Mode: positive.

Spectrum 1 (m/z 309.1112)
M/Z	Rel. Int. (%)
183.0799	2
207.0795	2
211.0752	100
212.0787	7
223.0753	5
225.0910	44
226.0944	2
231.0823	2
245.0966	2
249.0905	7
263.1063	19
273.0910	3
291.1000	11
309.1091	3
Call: Ion C19H17O4+, likely [M+H]+ of C19H16O4; structure open. tR 2.8 min.
Peak assignments: 211.0752 = C14H11O2+; 223.0753 = C15H11O2+; 225.0910 = C15H13O2+; 249.0905 = C17H13O2+; 263.1063 = C18H15O2+; 309.1091 = C19H17O4+ (precursor)
Chance of each structure for C19H16O4 [M+H]+: O=C1C=Cc2ccc(O)c(c2)-c2cc(ccc2O)CCC(=O)C1 (in silico) (0.13); O=C1C=CC(=O)Cc2ccc(O)c(c2)-c2cc(ccc2O)CC1 (in silico) (0.04); not listed (0.83)

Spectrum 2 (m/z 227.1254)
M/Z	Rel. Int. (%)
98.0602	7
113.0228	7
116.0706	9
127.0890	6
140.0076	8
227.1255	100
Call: Best ion formula, uncertain: C10H20NaO4+. This ion alone may not settle the call. tR 2.8 min.

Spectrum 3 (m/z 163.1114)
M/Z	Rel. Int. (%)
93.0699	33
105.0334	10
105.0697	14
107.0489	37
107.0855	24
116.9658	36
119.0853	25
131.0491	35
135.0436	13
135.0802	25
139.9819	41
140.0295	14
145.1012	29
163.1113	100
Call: The ion is C11H15O+. tR 2.6 min.
Peak assignments: 93.0699 = C7H9+; 105.0334 = C7H5O+; 105.0697 = C8H9+; 107.0489 = C7H7O+; 107.0855 = C8H11+; 119.0853 = C9H11+; 135.0802 = C9H11O+; 145.1012 = C11H13+; 163.1113 = C11H15O+ (precursor)

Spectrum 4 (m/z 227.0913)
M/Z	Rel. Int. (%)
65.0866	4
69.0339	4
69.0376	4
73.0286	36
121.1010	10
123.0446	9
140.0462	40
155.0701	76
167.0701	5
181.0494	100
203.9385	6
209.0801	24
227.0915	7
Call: Tentatively COc1cc(C(=O)CCO)cc(OC)c1O (C11H14O5, [M+H]+). Likely class: Organooxygen compounds. tR 2.9 min.
Peak assignments: 69.0339 = C4H5O+; 73.0286 = C3H5O2+; 121.1010 = C9H13+; 123.0446 = C7H7O2+; 140.0462 = C7H8O3+•; 155.0701 = C8H11O3+; 167.0701 = C9H11O3+; 181.0494 = C9H9O4+; 209.0801 = C11H13O4+; 227.0915 = C11H15O5+ (precursor)
Chance of each structure for C11H14O5 [M+H]+: COc1cc(C(=O)CCO)cc(OC)c1O (0.60); not listed (0.40)

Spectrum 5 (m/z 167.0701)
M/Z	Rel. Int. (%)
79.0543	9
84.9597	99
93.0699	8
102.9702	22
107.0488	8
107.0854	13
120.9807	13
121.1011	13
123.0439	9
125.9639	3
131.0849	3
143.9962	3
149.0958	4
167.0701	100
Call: Ion C9H11O3+, likely [M+H]+ of C9H10O3; structure open. Some main peaks are unassigned, so the spectrum may be mixed. tR 2.7 min.

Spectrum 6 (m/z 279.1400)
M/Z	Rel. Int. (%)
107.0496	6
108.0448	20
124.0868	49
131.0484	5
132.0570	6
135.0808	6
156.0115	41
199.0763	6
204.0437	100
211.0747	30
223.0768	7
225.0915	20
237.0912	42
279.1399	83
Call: Fragments with one fitting formula: 135.0808 C9H11O+, 124.0868 C6H10N3+, 107.0496 C7H7O+. tR 2.8 min.

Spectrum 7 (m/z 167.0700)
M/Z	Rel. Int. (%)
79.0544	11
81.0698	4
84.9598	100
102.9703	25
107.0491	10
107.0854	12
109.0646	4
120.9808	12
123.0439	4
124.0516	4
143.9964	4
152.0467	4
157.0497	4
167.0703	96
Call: Best ion formula, uncertain: C9H11O3+. Possibly formed in the source. tR 3.2 min.

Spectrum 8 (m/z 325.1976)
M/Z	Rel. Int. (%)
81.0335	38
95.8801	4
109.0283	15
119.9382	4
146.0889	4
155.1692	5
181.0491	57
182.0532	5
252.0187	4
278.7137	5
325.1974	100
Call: Fragments with one fitting formula: 109.0283 C6H5O2+, 81.0335 C5H5O+. tR 3.1 min.

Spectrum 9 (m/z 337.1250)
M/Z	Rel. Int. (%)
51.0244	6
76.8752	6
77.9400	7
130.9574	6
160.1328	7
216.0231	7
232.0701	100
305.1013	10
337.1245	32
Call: Ion C15H22NaO7+, likely [M+Na]+ of C15H22O7; structure open. This scan alone may not settle the call. tR 2.8 min.
Peak assignments: 232.0701 = C11H13NaO4+•; 337.1245 = C15H22NaO7+ (precursor)
Chance of each structure for C15H22O7 [M+Na]+: COc1cc(C=CCO)cc(OC)c1OC(CO)C(O)CO (in silico) (0.14); not listed (0.86)

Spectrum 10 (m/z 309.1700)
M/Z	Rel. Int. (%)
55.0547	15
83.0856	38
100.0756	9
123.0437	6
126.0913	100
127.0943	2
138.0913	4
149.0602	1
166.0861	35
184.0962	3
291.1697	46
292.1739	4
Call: Best ion formula, uncertain: C17H25O5+. This scan alone may not settle the call. Some main peaks are unassigned, so the spectrum may be mixed. tR 3.1 min.

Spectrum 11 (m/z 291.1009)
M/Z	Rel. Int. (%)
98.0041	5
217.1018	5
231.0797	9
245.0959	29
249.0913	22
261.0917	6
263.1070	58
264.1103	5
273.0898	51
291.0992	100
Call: Mass differences fit H2O to 273.0898, CO to 263.1070, C2H2O to 249.0913, CH2O2 to 245.0959. tR 2.8 min.

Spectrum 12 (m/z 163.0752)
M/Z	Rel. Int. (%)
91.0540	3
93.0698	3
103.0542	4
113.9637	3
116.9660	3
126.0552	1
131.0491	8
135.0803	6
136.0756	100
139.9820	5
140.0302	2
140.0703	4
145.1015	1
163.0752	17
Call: Best ion formula, uncertain: C10H11O2+. Some main peaks are unassigned, so the spectrum may be mixed. tR 3.1 min.

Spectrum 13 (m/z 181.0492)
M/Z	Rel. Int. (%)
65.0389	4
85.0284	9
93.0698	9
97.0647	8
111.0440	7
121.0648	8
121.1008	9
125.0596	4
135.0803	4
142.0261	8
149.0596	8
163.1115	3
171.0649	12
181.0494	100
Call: The ion is C9H9O4+. tR 2.7 min.
Peak assignments: 65.0389 = C5H5+; 85.0284 = C4H5O2+; 93.0698 = C7H9+; 97.0647 = C6H9O+; 111.0440 = C6H7O2+; 125.0596 = C7H9O2+; 142.0261 = C6H6O4+•; 181.0494 = C9H9O4+ (precursor)

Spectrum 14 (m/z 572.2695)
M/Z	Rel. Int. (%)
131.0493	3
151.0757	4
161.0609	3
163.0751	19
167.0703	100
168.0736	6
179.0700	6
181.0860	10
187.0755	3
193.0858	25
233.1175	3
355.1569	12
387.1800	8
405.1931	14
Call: [M+NH4]+ of C27H38O12; a weak lead is Ssioriside, COc1cc(CC(CO)C(COC2OCC(O)C(O)C2O)Cc2cc(OC)c(O)c(OC)c2)cc(OC)c1O or something close to it. tR 3.1 min.
Peak assignments: 163.0751 = C10H11O2+; 167.0703 = C9H11O3+; 179.0700 = C10H11O3+; 181.0860 = C10H13O3+; 193.0858 = C11H13O3+; 405.1931 = C25H27NO4+•
Chance of each structure for C27H38O12 [M+NH4]+: Ssioriside, COc1cc(CC(CO)C(COC2OCC(O)C(O)C2O)Cc2cc(OC)c(O)c(OC)c2)cc(OC)c1O (0.69); not listed (0.31)

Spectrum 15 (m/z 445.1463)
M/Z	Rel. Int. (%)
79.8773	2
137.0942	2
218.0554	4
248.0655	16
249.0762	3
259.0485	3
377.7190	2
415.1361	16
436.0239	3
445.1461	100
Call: [M+Na]+ of C21H26O9; a weak lead is COc1cc(C(O)C(CO)Oc2c(OC)cc(C(=O)CCO)cc2OC)ccc1O or something close to it. tR 2.9 min.
Peak assignments: 137.0942 = C7H14NaO+; 218.0554 = C10H11NaO4+•; 248.0655 = C11H13NaO5+•; 249.0762 = C13H13O5+; 415.1361 = C20H24NaO8+; 445.1461 = C21H26NaO9+ (precursor)
Chance of each structure for C21H26O9 [M+Na]+: COc1cc(C(O)C(CO)Oc2c(OC)cc(C(=O)CCO)cc2OC)ccc1O (0.31); not listed (0.69)

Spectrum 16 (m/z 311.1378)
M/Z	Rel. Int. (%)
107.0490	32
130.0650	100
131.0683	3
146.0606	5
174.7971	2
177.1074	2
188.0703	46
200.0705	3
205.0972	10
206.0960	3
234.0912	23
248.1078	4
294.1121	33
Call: [M+H]+ of C18H18N2O3; a weak lead is O=C(O)C(Cc1c[nH]c2ccccc12)NCc1ccc(O)cc1 or something close to it. tR 2.7 min.
Peak assignments: 107.0490 = C7H7O+; 130.0650 = C9H8N+; 146.0606 = C9H8NO+; 188.0703 = C11H10NO2+; 205.0972 = C11H13N2O2+; 234.0912 = C16H12NO+; 294.1121 = C18H16NO3+
Chance of each structure for C18H18N2O3 [M+H]+: O=C(O)C(Cc1c[nH]c2ccccc12)NCc1ccc(O)cc1 (0.31); not listed (0.69)

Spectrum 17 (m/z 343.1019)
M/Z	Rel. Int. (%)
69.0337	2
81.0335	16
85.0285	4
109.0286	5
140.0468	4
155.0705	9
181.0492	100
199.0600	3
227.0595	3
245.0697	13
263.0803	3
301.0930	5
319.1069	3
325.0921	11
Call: [M+H-H2O]+ of C15H20O10; a weak lead is COc1cc(C(=O)OCC2OC(O)C(O)C(O)C2O)cc(OC)c1O or something close to it. tR 3.1 min.
Peak assignments: 81.0335 = C5H5O+; 109.0286 = C6H5O2+; 155.0705 = C8H11O3+; 181.0492 = C9H9O4+; 325.0921 = C15H17O8+
Chance of each structure for C15H20O10 [M+H-H2O]+: COc1cc(C(=O)OCC2OC(O)C(O)C(O)C2O)cc(OC)c1O (0.57); Benzoic acid + 1O, 2MeO, O-Hex, COc1cc(C(=O)OC2OC(CO)C(O)C(O)C2O)cc(OC)c1O (0.05); not listed (0.38)

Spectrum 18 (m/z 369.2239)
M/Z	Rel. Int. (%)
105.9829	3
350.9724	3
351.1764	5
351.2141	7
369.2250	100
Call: Best ion formula, uncertain: C18H34NaO6+. tR 2.6 min.

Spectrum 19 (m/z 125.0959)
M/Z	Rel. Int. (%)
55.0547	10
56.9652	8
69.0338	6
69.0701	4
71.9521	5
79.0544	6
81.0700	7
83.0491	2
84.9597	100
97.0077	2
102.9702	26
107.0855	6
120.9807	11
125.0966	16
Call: Best ion formula, uncertain: C8H13O+. Possibly formed in the source. Some main peaks are unassigned, so the spectrum may be mixed. tR 2.8 min.

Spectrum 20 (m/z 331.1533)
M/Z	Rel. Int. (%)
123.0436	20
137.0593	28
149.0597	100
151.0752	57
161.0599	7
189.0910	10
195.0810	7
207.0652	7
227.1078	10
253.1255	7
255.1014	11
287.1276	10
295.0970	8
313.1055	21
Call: Ion C19H23O5+, likely [M+H]+ of C19H22O5; structure open. tR 3.0 min.
Peak assignments: 123.0436 = C7H7O2+; 137.0593 = C8H9O2+; 149.0597 = C9H9O2+; 151.0752 = C9H11O2+; 161.0599 = C10H9O2+; 189.0910 = C12H13O2+; 195.0810 = C14H11O+; 207.0652 = C11H11O4+; 255.1014 = C16H15O3+; 287.1276 = C17H19O4+

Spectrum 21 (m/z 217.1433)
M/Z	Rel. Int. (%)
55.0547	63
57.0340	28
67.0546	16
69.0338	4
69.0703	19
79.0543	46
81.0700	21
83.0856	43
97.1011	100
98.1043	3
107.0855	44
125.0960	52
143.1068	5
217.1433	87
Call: A weak lead: MG 8:0;O, C11H22O5, [M+H-H2O]+. tR 2.7 min.
Peak assignments: 55.0547 = C4H7+; 57.0340 = C3H5O+; 67.0546 = C5H7+; 69.0338 = C4H5O+; 69.0703 = C5H9+; 79.0543 = C6H7+; 81.0700 = C6H9+; 83.0856 = C6H11+; 97.1011 = C7H13+; 107.0855 = C8H11+; 125.0960 = C8H13O+; 143.1068 = C8H15O2+; 217.1433 = C11H21O4+ (precursor)

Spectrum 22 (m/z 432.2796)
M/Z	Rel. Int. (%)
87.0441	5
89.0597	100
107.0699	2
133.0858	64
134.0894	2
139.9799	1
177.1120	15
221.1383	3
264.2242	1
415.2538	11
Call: Likely Nonaethylene glycol, OCCOCCOCCOCCOCCOCCOCCOCCOCCO (C18H38O10, [M+NH4]+). tR 2.6 min.
Peak assignments: 87.0441 = C4H7O2+; 89.0597 = C4H9O2+ from *CCOCCO; 133.0858 = C6H13O3+ from *CCOCCOCCO; 177.1120 = C8H17O4+ from *CCOCCOCCOCCO; 415.2538 = C18H39O10+
Chance of each structure for C18H38O10 [M+NH4]+: Nonaethylene glycol, OCCOCCOCCOCCOCCOCCOCCOCCOCCO (0.88); not listed (0.12)

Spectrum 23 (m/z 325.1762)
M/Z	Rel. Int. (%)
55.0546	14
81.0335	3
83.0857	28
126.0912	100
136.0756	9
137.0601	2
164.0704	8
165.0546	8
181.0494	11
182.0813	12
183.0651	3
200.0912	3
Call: Best ion formula, uncertain: C16H25N2O5+. tR 2.9 min.
Peak assignments: 55.0546 = C4H7+; 83.0857 = C6H11+; 126.0912 = C7H12NO+; 136.0756 = C8H10NO+; 164.0704 = C9H10NO2+; 165.0546 = C9H9O3+; 181.0494 = C9H9O4+; 182.0813 = C9H12NO3+

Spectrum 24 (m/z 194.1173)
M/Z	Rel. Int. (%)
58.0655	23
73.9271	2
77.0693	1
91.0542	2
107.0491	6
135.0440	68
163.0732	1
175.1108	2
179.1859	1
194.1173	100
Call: Ion C11H16NO2+, likely [M]+ of C11H16NO2; structure open. tR 3.1 min.
Peak assignments: 58.0655 = C3H8N+; 107.0491 = C7H7O+; 135.0440 = C8H7O2+; 194.1173 = C11H16NO2+ (precursor)
Chance of each structure for C11H16NO2 [M]+: (4-carboxyphenyl)methyl-trimethylazanium, C[N+](C)(C)Cc1ccc(C(=O)O)cc1 (0.53); (3-carboxyphenyl)methyl-trimethylazanium, C[N+](C)(C)Cc1cccc(C(=O)O)c1 (0.06); not listed (0.41)

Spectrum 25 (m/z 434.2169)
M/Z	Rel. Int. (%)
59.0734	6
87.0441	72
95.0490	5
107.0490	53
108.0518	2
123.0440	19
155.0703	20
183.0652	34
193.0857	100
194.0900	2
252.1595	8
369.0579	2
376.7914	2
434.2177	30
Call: Ranked ion formulas (unconfirmed): C23H32NO7+ (88% of fragment height). Assuming C23H32NO7+: assigned ions: 252.1595 C14H22NO3+, 193.0857 C11H13O3+, 183.0652 C9H11O4+, 155.0703 C8H11O3+, 123.0440 C7H7O2+, 107.0490 C7H7O+, 95.0490 C6H7O+, 87.0441 C4H7O2+. tR 2.7 min.

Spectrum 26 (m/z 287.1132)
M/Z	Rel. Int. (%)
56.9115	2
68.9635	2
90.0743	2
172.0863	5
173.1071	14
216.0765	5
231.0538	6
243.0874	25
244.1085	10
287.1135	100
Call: The ion is C14H15N4O3+. tR 2.7 min.
Peak assignments: 172.0863 = C10H10N3+; 173.1071 = C11H13N2+; 216.0765 = C11H10N3O2+; 243.0874 = C12H11N4O2+; 244.1085 = C13H14N3O2+; 287.1135 = C14H15N4O3+ (precursor)

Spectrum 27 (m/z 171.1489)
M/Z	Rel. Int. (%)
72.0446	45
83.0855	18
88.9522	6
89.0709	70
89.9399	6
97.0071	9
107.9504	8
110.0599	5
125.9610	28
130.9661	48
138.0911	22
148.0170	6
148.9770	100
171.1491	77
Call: Best ion formula, uncertain: C9H19N2O+. tR 2.6 min.

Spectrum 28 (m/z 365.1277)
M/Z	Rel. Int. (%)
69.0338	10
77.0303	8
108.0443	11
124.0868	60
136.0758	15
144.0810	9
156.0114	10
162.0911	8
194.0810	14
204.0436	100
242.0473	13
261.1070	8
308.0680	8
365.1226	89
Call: Fragments with one fitting formula: 144.0810 C10H10N+, 136.0758 C8H10NO+, 124.0868 C6H10N3+, 108.0443 C6H6NO+, 69.0338 C4H5O+. Ranked ion formulas (unconfirmed): C16H21N4O4S+ (77% of fragment height). tR 2.9 min.

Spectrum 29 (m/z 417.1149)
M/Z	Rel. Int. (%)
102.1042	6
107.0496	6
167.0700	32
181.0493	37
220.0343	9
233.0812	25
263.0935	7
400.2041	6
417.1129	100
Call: Ion C19H22NaO9+, likely [M+Na]+ of C19H22O9; structure open. This scan alone may not settle the call. tR 3.0 min.
Peak assignments: 107.0496 = C7H7O+; 167.0700 = C9H11O3+; 181.0493 = C9H9O4+; 220.0343 = C9H9NaO5+•; 233.0812 = C13H13O4+; 417.1129 = C19H22NaO9+ (precursor)
Chance of each structure for C19H22O9 [M+Na]+: COc1cc(C(O)C(CO)Oc2c(OC)cc(C(=O)O)cc2OC)ccc1O (0.25); not listed (0.75)

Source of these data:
Species: Homo sapiens
MS platform: Q Exactive
Preparation in this study: Stool extracted with ethanol-water (9:1); reverse-phase C18 LC-MS/MS on a Q Exactive, positive electrospray mode, 5 uL injection.
Extract: ethanol-water (9:1)
Method: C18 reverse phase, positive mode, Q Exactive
Treatment: sleep restriction/sleep loss
Time: visit 2
Material: stool
Title: ONR Primary - Stool
Keywords: metabolomics, GNPS, Humans, Sleep
Accession: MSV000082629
